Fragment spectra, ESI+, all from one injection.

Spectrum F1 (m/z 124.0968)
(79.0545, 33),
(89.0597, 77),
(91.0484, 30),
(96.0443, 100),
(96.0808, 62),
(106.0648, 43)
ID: Ion formula probably C4H14NO3+. Eluted at 11.9 min.

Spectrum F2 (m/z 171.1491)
(55.0545, 7) C4H7+ (loss of C5H12N2O),
(57.0336, 5) C3H5O+ (loss of C6H14N2),
(57.0701, 6) C4H9+ (loss of C5H10N2O),
(67.0543, 2),
(69.0699, 8) C5H9+ (loss of C4H10N2O),
(71.0490, 3) C4H7O+ (loss of C5H12N2),
(72.0444, 42) C3H6NO+ (loss of C6H13N),
(73.0283, 5),
(79.0542, 4) C6H7+ (loss of C3H12N2O),
(81.0697, 4) C6H9+ (loss of C3H10N2O),
(83.0489, 5) C5H7O+ (loss of C4H12N2),
(83.0855, 15) C6H11+ (loss of C3H8N2O),
(89.0709, 58) C3H9N2O+ (loss of C6H10),
(93.0699, 8) C7H9+ (loss of C2H10N2O),
(95.0491, 3),
(95.0855, 3) C7H11+ (loss of C2H8N2O),
(97.0647, 4) C6H9O+ (loss of C3H10N2),
(97.1011, 2),
(99.0440, 2),
(101.0599, 2),
(104.9479, 2),
(107.0855, 13) C8H11+ (loss of CH8N2O),
(109.0648, 4),
(109.1010, 4) C8H13+ (loss of CH6N2O),
(111.0440, 4),
(111.0804, 9) C7H11O+ (loss of C2H8N2),
(114.9706, 2),
(125.0960, 15) C8H13O+ (loss of CH6N2),
(128.9862, 3),
(135.0803, 7),
(135.1166, 2),
(141.0907, 1),
(143.0018, 4),
(153.0910, 15),
(157.0180, 2),
(171.1490, 100) C9H19N2O+ precursor
ID: Tentatively 3-Cyclohexyl-1,1-dimethylurea, CN(C)C(=O)NC1CCCCC1 (C9H18N2O, [M+H]+). A better scan would help confirm this. Eluted at 11.9 min.
Possible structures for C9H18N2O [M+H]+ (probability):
3-Cyclohexyl-1,1-dimethylurea, CN(C)C(=O)NC1CCCCC1 (0.52)
N,N,4,4,6-pentamethyl-5,6-dihydro-1,3-oxazin-2-amine, CC1CC(C)(C)N=C(N(C)C)O1 (0.03)
not listed (0.45)

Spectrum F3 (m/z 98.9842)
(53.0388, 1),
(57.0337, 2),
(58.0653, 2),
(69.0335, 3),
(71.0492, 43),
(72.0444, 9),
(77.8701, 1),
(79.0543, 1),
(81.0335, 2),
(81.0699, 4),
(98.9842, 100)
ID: Unknown. Eluted at 11.9 min.

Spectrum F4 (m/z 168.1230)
(55.9346, 13),
(71.9294, 8),
(72.9372, 5),
(73.9450, 4),
(89.0597, 100) C4H9O2+ (loss of C2H9NO2),
(89.9399, 3),
(90.9478, 8),
(91.9555, 9),
(105.9348, 26),
(107.0704, 7) C4H11O3+ (loss of C2H7NO),
(107.9505, 5),
(108.0889, 3),
(108.9583, 2),
(119.9505, 4),
(123.9454, 32),
(125.9612, 6),
(133.0860, 10) C6H13O3+ (loss of H2O + NH3),
(135.9455, 3),
(149.9612, 25),
(150.0997, 2),
(151.0966, 59) C6H15O4+ (loss of NH3)
ID: [M+NH4]+ of C6H14O4; a weak lead is Triethylene glycol, OCCOCCOCCO or something close to it. Class: Organooxygen compounds. Eluted at 12.0 min.
Possible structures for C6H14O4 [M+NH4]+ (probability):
Triethylene glycol, OCCOCCOCCO (0.48)
not listed (0.52)

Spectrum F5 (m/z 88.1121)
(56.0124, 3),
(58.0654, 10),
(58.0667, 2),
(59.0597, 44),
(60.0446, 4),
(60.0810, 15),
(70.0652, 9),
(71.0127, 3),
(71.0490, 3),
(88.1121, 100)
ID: Likely formula C5H13N ([M+H]+, ion C5H14N+). Eluted at 12.0 min.

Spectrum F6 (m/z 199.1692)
(55.0545, 10) C4H7+ (loss of C8H16O2),
(57.0337, 4),
(57.0700, 8) C4H9+ (loss of C8H14O2),
(67.0543, 6) C5H7+ (loss of C7H16O2),
(69.0700, 100) C5H9+ (loss of C7H14O2),
(71.0492, 12) C4H7O+ (loss of C8H16O),
(71.0855, 3),
(72.0443, 3),
(74.0965, 45),
(81.0699, 15) C6H9+ (loss of C6H14O2),
(83.0855, 16) C6H11+ (loss of C6H12O2),
(85.0648, 6) C5H9O+ (loss of C7H14O),
(93.0698, 10) C7H9+ (loss of C5H14O2),
(95.0856, 6) C7H11+ (loss of C5H12O2),
(97.0648, 6) C6H9O+ (loss of C6H14O),
(97.1012, 9) C7H13+ (loss of C5H10O2),
(100.0757, 13),
(107.0855, 11) C8H11+ (loss of C4H12O2),
(111.0440, 4),
(111.0803, 5) C7H11O+ (loss of C5H12O),
(111.1169, 68) C8H15+ (loss of C4H8O2),
(121.1011, 14) C9H13+ (loss of C3H10O2),
(125.0961, 4) C8H13O+ (loss of C4H10O),
(135.0804, 5),
(135.1166, 5) C10H15+ (loss of C2H8O2),
(139.0753, 4),
(153.0914, 3),
(163.1119, 5),
(163.1483, 12) C12H19+ (loss of 2 H2O),
(168.9742, 7),
(174.9851, 3),
(181.1224, 6),
(181.1583, 5) C12H21O+ (loss of H2O),
(184.9694, 12),
(188.9248, 5),
(199.1693, 10) C12H23O2+ precursor
ID: Likely formula C12H22O2 ([M+H]+, ion C12H23O2+). Eluted at 12.0 min.

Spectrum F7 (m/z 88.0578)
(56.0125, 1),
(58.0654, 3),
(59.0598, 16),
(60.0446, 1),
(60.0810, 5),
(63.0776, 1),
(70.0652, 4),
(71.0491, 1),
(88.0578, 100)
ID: Unknown. Eluted at 12.0 min.

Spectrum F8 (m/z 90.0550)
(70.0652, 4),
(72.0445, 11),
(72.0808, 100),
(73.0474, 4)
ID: Composition C3H8NO2+; not identified further. Eluted at 12.0 min.

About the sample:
Acquired on: Q Exactive HF
Sample: run type: pooled QC; method: reverse phase, positive mode, data dependent acquisition, Q Exactive HF
Title: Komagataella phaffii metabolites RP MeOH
Tags: yeast, RP, metabolites
Repository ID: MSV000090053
